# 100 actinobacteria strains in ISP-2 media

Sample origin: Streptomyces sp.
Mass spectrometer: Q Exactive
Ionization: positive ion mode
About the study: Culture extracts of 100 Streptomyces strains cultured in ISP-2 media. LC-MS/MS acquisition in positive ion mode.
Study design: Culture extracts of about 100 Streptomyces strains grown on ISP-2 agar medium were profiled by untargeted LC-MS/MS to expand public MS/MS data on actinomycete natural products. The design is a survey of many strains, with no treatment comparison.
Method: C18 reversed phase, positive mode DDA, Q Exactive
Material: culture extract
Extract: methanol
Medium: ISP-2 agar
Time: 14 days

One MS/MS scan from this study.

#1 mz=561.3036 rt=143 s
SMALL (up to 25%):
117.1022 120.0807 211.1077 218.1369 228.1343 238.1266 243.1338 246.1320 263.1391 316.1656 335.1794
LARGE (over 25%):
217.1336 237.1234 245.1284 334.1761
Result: Ion formula probably C27H41N6O7+. Confidence 0.86.
Fragment ions: 117.1022 C5H13N2O+ | 120.0807 C8H10N+ | 211.1077 C10H15N2O3+ | 217.1336 C13H17N2O+ | 228.1343 C10H18N3O3+ | 237.1234 C12H17N2O3+ | 245.1284 C14H17N2O2+ | 334.1761 C17H24N3O4+
Ranked candidates for C27H40N6O7 [M+H]+: CC(NC(=O)C(Cc1ccccc1)NC(=O)C1CCCN1C(=O)C(NC(=O)C(N)CCC(N)=O)C(C)C)C(=O)O (in silico) 13% | something else 87%
